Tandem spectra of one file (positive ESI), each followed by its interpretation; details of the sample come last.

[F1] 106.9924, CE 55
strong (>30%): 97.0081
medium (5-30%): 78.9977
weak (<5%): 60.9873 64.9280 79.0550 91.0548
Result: Likely aluminium adduct ion: AlCH4O4+. Estimated probability 0.80. RT = 228 s

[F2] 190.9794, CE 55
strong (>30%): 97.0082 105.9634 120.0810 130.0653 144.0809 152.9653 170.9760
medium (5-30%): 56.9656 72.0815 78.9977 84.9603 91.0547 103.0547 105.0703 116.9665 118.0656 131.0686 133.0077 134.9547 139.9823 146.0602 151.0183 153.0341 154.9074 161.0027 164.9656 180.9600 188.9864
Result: No confident match or formula. RT = 229 s

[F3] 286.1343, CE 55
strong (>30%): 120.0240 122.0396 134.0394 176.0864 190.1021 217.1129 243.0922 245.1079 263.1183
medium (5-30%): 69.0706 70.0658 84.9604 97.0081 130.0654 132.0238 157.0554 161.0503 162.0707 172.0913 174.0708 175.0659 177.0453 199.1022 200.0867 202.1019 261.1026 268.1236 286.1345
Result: Precursor loses H2O to 268.1236. Low-mass fragments fit 130.0654 C9H8N+, 70.0658 C4H8N+. RT = 229 s

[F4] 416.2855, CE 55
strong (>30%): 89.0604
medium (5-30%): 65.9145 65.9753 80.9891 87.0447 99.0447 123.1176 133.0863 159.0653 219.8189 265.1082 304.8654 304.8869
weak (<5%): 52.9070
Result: Tentatively OCCOCCOCCOCCCOCCCOCCOCCOCCO or a related isomer (C18H38O9, [M+NH4]+). Estimated probability 0.50. RT = 230 s.
Assigned peaks: 87.0447 = C4H7O2+; 89.0604 = C4H9O2+; 99.0447 = C5H7O2+; 123.1176 = C9H15+; 133.0863 = C6H13O3+; 159.0653 = C7H11O4+
Chance of each structure for C18H38O9 [M+NH4]+: 0.34 OCCOCCOCCOCCCOCCCOCCOCCOCCO; 0.17 OCCOCCOCCOCCCCOCCOCCOCCOCCO; 0.49 something else

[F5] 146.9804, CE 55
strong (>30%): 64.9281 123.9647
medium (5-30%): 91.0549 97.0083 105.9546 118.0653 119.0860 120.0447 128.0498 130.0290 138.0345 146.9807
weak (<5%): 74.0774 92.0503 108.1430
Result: Likely inorganic or metal-containing ion. Estimated probability 0.80. RT = 230 s

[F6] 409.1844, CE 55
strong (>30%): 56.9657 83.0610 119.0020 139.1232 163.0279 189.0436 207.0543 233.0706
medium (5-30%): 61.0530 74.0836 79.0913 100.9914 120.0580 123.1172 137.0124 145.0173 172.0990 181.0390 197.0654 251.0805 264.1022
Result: Composition C16H34KO9+; not identified further. Another ion of the same compound would help confirm this. Much of the strong signal is not assigned to this ion. RT = 230 s

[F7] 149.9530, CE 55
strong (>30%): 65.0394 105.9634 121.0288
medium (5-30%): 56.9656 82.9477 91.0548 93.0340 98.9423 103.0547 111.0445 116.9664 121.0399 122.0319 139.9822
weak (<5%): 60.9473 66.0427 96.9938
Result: Precursor loses CO2 to 105.9634. RT = 231 s

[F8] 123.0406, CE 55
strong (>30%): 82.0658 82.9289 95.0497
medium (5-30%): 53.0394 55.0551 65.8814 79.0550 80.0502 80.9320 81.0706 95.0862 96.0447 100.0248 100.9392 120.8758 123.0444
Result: Unassigned. The spectrum may be mixed. RT = 232 s

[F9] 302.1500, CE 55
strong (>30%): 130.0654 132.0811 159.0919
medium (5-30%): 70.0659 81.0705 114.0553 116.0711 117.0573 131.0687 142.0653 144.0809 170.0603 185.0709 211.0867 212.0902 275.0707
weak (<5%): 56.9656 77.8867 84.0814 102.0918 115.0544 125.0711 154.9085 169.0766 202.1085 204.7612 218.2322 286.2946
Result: Tentatively trp-pro, NC(Cc1c[nH]c2ccccc12)C(=O)N1CCCC1C(=O)O or a related isomer (C16H19N3O3, [M+H]+). Class: Carboxylic acids and derivatives. Estimated probability 0.60. RT = 232 s.
Assigned peaks: 70.0659 = C4H8N+; 81.0705 = C6H9+; 102.0918 = C5H12NO+; 114.0553 = C5H8NO2+ (loss of C11H12N2O); 116.0711 = C5H10NO2+ (loss of C11H10N2O); 125.0711 = C6H9N2O+ (loss of C10H11NO2); 130.0654 = C9H8N+ (loss of C7H12N2O3); 132.0811 = C9H10N+ (loss of C7H10N2O3); 142.0653 = C10H8N+ (loss of C6H12N2O3); 144.0809 = C10H10N+ (loss of C6H10N2O3); 159.0919 = C10H11N2+ (loss of C6H9NO3); 169.0766 = C11H9N2+ (loss of C5H11NO3); 170.0603 = C11H8NO+ (loss of C5H12N2O2); 185.0709 = C11H9N2O+ (loss of C5H11NO2); 211.0867 = C13H11N2O+ (loss of C3H9NO2)
Chance of each structure for C16H19N3O3 [M+H]+: 0.60 trp-pro, NC(Cc1c[nH]c2ccccc12)C(=O)N1CCCC1C(=O)O; 0.40 something else

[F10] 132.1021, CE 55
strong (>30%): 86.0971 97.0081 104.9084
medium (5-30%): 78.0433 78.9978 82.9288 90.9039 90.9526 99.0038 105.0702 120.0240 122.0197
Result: Ion C6H14NO2+, likely [M+H]+ of C6H13NO2; structure open. Much of the strong signal is not assigned to this ion. RT = 233 s

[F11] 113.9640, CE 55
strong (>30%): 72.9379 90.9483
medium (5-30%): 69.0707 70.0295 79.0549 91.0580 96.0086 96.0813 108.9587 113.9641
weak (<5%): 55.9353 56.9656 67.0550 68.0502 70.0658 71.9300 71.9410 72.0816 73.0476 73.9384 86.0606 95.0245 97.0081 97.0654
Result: Likely iron adduct ion: FeC2H4NO+. Estimated probability 0.97. RT = 234 s

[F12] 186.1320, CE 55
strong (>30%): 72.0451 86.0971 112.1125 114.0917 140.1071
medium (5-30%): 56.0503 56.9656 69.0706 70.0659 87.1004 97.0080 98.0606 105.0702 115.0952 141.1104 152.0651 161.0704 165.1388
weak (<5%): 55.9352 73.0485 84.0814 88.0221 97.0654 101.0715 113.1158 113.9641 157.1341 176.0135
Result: Composition C9H17N2O2+; not identified further. Class: Carboxylic acids and derivatives. The selected precursor is its M+1 isotope peak. Estimated probability 0.96. RT = 235 s

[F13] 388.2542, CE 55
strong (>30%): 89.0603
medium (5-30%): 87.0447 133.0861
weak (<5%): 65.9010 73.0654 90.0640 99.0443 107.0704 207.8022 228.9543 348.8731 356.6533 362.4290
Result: Likely Octaethylene glycol, OCCOCCOCCOCCOCCOCCOCCOCCO (C16H34O9, [M+NH4]+). Class: Organooxygen compounds. Estimated probability 0.88. RT = 235 s.
Assigned peaks: 87.0447 = C4H7O2+; 89.0603 = C4H9O2+ (piece *CCOCCO); 133.0861 = C6H13O3+ (piece *CCOCCOCCO)
Chance of each structure for C16H34O9 [M+NH4]+: 0.88 Octaethylene glycol, OCCOCCOCCOCCOCCOCCOCCOCCO; 0.12 something else

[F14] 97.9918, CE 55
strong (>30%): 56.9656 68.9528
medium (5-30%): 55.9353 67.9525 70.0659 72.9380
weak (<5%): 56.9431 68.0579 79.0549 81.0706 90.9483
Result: Likely inorganic or metal-containing ion. Estimated probability 0.80. The spectrum may be mixed. RT = 235 s

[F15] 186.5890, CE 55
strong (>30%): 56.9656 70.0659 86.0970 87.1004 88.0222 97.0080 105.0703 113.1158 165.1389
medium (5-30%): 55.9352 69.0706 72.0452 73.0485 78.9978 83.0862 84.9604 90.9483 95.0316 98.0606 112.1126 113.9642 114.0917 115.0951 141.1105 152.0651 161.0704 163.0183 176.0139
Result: Not annotated. The spectrum may be mixed. RT = 235 s

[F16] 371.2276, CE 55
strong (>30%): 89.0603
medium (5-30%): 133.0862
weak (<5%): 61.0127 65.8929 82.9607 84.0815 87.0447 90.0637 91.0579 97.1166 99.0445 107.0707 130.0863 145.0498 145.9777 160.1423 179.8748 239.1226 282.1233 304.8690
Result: Likely Octaethylene glycol, OCCOCCOCCOCCOCCOCCOCCOCCO (C16H34O9, [M+H]+). Class: Organooxygen compounds. Another ion of the same compound would help confirm this. Estimated probability 0.80. RT = 236 s.
Assigned peaks: 87.0447 = C4H7O2+; 89.0603 = C4H9O2+ (piece *CCOCCO); 133.0862 = C6H13O3+ (piece *CCOCCOCCO)

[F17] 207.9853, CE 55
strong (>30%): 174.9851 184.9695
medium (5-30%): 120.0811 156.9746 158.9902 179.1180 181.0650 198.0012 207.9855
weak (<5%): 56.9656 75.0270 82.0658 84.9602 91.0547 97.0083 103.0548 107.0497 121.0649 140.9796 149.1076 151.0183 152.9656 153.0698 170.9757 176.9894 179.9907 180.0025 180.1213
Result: Likely inorganic or metal-containing ion. Estimated probability 0.80. RT = 236 s

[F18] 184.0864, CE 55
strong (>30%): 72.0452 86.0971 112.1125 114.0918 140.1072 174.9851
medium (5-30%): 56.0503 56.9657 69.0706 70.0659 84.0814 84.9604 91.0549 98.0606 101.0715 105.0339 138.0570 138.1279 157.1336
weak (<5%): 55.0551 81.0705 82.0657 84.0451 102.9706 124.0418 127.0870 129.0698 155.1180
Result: Low-mass fragments fit 114.0918 C6H12NO+, 91.0549 C7H7+. RT = 237 s

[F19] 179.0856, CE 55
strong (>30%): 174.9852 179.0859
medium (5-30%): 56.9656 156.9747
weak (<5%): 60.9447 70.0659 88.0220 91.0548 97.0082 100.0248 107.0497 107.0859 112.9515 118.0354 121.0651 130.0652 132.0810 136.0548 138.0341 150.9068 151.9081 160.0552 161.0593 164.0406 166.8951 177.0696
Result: Composition C14H11+; not identified further. Possibly formed in the source. RT = 240 s

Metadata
Source: Bacteroides thetaiotaomicron
MS platform: Thermo Q-Exactive HF
Preparation in this study: Microbial cells quenched; polyamines Fmoc-derivatized and run on C18 LC-HRMS (positive); polar extracts (MTBE/water) run on ZIC-pHILIC, Q-Exactive HF, 24 h 13C-inulin incubation.
Sample: strain: ATCC 29148; material: microbial cells; treatment: 13C-labelled inulin tracer; method: Fmoc-derivatization-LC-HRMS; time: 24 h
Title: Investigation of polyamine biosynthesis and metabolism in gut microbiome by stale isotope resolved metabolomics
